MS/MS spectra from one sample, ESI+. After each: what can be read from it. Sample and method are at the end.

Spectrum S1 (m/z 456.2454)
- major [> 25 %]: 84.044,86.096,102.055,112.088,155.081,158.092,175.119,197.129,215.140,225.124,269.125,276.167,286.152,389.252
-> By mass alone: 158.092 C6H12N3O2+, 155.081 C7H11N2O2+, 102.055 C4H8NO2+, 84.044 C4H6NO+. Often a marker: 84.044 (glutamate or glutamine fragment); isomers are possible. RT 3.2 min.

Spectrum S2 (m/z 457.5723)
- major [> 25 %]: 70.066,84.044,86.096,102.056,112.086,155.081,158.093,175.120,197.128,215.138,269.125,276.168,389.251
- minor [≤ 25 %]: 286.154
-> By mass alone: 112.086 C5H10N3+, 102.056 C4H8NO2+, 86.096 C5H12N+, 84.044 C4H6NO+, 70.066 C4H8N+. Often a marker: 86.096 (leucine or isoleucine immonium), 84.044 (glutamate or glutamine fragment), 70.066 (proline immonium); isomers are possible. RT 3.2 min.

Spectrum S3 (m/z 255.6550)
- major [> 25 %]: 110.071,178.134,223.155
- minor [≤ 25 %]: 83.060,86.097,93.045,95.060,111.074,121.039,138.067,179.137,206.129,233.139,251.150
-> Unknown. RT 3.2 min.

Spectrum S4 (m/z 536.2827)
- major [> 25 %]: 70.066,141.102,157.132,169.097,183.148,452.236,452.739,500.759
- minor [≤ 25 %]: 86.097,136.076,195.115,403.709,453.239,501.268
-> By mass alone: 169.097 C8H13N2O2+, 141.102 C7H13N2O+, 136.076 C8H10NO+, 86.097 C5H12N+. Often a marker: 136.076 (tyrosine immonium), 86.097 (leucine or isoleucine immonium); isomers are possible. RT 3.3 min.

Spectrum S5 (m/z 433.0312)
- major [> 25 %]: 256.999 [C9H7Cl2N4O+ (loss of C6H8O6)],258.996
- minor [≤ 25 %]: 229.004,231.001 [C4H8ClN2O7+],258.001,259.998,260.993
-> Likely formula C15H14Cl2N4O7 ([M+H]+, ion C15H15Cl2N4O7+). Estimated probability 0.74. RT 3.3 min.
Ranked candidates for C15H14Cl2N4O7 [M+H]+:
  Nc1nc(=O)c(-c2cccc(Cl)c2Cl)nn1C1OC(C(=O)O)C(O)C(O)C1O 0.11
  Nc1nnc(-c2cccc(Cl)c2Cl)c(=O)n1C1OC(C(=O)O)C(O)C(O)C1O (in silico) 0.04
  none of these 0.85

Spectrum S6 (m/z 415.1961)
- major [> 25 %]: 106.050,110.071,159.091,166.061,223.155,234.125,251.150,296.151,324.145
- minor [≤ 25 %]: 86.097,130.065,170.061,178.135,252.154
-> By mass alone: 159.091 C10H11N2+, 130.065 C9H8N+, 110.071 C5H8N3+, 86.097 C5H12N+. Often a marker: 159.091 (tryptophan immonium), 130.065 (indole methylene), 110.071 (histidine immonium); isomers are possible. RT 3.3 min.

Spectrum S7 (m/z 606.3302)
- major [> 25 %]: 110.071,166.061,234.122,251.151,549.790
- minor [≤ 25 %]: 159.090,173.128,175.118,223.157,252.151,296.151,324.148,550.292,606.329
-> By mass alone: 173.128 C8H17N2O2+, 110.071 C5H8N3+. Often a marker: 110.071 (histidine immonium); isomers are possible. RT 3.9 min.

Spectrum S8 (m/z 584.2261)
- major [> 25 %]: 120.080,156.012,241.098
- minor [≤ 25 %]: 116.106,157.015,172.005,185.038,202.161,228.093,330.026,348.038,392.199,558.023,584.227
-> By mass alone: 120.080 C8H10N+. Often a marker: 120.080 (phenylalanine immonium); isomers are possible. RT 4.1 min.

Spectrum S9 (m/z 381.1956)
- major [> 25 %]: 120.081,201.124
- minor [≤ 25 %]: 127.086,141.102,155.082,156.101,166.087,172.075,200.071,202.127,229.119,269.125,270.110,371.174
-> Tentative formulas, best first: C18H29N4O3S+, score 0.10. By mass alone: 166.087 C9H12NO2+, 155.082 C7H11N2O2+, 120.081 C8H10N+. Often a marker: 120.081 (phenylalanine immonium); isomers are possible. RT 4.1 min.

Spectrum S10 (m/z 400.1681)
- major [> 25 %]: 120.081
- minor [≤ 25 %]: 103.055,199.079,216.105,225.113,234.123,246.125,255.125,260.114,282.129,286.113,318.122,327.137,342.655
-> By mass alone: 120.081 C8H10N+, 103.055 C8H7+. Often a marker: 120.081 (phenylalanine immonium); isomers are possible. RT 4.1 min.

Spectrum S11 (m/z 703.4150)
- major [> 25 %]: 183.149 [C10H19N2O+],211.146,221.103 [C10H13N4O2+],249.098 [C11H13N4O3+],342.237,362.185,644.011,703.413 [C34H55N8O8+ precursor]
- minor [≤ 25 %]: 245.187 [C12H25N2O3+],250.101,343.245 [C15H31N6O3+],455.322,459.241,645.023
-> Likely formula C34H54N8O8 ([M+H]+, ion C34H55N8O8+). Class: Polypeptides. Estimated probability 0.88. RT 4.5 min.

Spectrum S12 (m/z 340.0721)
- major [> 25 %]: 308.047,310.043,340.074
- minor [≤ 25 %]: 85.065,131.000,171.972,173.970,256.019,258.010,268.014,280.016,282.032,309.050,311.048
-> Losses from the precursor: CH4O to 308.047. By mass alone: 85.065 C5H9O+. RT 4.7 min.

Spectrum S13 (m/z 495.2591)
- major [> 25 %]: 273.222 [C19H29O+],301.219,319.228 [C20H31O3+ (loss of C6H8O6)],320.227
- minor [≤ 25 %]: 127.109,139.111 [C9H15O+],165.130,250.179,255.209,259.207,274.229,302.223,321.236,337.236 [C20H33O4+ (loss of C6H6O5)]
-> Best ion formula, uncertain: C26H39O9+. Estimated probability 0.65. RT 5.6 min.
Ranked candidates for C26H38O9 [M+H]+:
  CC12CCC3C(CCC4C(C)(C(=O)OC5OC(C(=O)O)C(O)C(O)C5O)CCCC34C)(CC1=O)C2 (in silico) 0.13
  none of these 0.87

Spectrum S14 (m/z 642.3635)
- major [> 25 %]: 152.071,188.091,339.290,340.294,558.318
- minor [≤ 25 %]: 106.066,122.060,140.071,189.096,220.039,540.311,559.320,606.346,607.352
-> By mass alone: 152.071 C8H10NO2+, 140.071 C7H10NO2+, 122.060 C7H8NO+. RT 6.9 min.

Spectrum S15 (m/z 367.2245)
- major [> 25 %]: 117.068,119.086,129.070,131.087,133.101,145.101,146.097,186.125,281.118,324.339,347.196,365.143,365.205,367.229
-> Best ion formula, uncertain: C22H32NaO3+. RT 7.3 min.

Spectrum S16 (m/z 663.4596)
- major [> 25 %]: 343.224 [C20H32NaO3+],344.229
- minor [≤ 25 %]: 317.204,325.214 [C20H30NaO2+],326.220,327.224,341.187,345.238,359.189
-> Best ion formula, uncertain: C40H64NaO6+. This scan alone may not settle the call. Estimated probability 0.71. RT 7.3 min.

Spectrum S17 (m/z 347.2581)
- major [> 25 %]: 133.028 [C8H5O2+],151.038 [C8H7O3+ (loss of C14H28)],161.059 [C10H9O2+ (loss of C12H26O)]
- minor [≤ 25 %]: 107.048,133.064 [C9H9O+],134.032,135.044 [C8H7O2+],145.065 [C10H9O+],147.077,149.059 [C9H9O2+ (loss of C13H26O)],152.043,175.074,179.068,347.254 [C22H35O3+ precursor]
-> Tentatively Ginkgolic acid, CCCCCCC=CCCCCCCCc1cccc(O)c1C(=O)O or a related isomer (C22H34O3, [M+H]+). Class: Benzene and substituted derivatives. Estimated probability 0.62. RT 7.5 min.
Ranked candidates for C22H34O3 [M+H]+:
  Ginkgolic acid, CCCCCCC=CCCCCCCCc1cccc(O)c1C(=O)O 0.62
  none of these 0.38

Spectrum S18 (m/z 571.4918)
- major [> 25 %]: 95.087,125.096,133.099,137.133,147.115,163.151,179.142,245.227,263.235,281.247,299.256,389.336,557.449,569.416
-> By mass alone: 137.133 C10H17+, 125.096 C8H13O+. RT 9.6 min.

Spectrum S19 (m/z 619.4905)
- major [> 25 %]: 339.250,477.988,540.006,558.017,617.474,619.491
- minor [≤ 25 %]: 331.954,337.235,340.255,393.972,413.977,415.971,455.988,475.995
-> Best ion formula, uncertain: C36H68NaO6+. Another ion of the same compound would help confirm this. Some main peaks are unassigned, so the spectrum may be mixed. RT 9.7 min.

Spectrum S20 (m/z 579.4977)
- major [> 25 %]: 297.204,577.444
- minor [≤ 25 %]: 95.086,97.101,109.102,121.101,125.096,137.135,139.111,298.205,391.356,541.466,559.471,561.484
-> Best ion formula, uncertain: C36H67O5+. RT 9.8 min.

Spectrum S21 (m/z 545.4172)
- major [> 25 %]: 265.176 [C14H26NaO3+],545.416 [C32H58NaO5+ precursor]
- minor [≤ 25 %]: 263.165 [C16H23O3+],295.224 [C16H32NaO3+],543.400
-> Best ion formula, uncertain: C32H58NaO5+. Estimated probability 0.60. RT 9.9 min.

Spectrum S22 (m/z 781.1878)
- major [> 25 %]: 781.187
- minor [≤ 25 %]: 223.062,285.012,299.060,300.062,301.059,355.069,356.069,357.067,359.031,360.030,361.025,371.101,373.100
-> Reads as siloxane background ion. Estimated probability 0.95. RT 10.4 min.

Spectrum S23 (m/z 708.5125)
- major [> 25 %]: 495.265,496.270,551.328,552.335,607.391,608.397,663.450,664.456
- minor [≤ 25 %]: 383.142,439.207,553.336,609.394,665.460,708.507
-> Tentative formulas, best first: C44H71NO4P+, score 0.09. RT 11.7 min.

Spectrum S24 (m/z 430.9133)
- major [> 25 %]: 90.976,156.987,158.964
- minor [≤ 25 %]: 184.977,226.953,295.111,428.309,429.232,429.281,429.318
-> Likely salt cluster ion: C6H6O12Na7+. Estimated probability 0.84. RT 12.7 min.

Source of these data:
Organism: Homo sapiens
Acquired on: maXis
Sample: clinical group: HIV+, Never MDD; aids status: non-AIDS; material: blood plasma
Data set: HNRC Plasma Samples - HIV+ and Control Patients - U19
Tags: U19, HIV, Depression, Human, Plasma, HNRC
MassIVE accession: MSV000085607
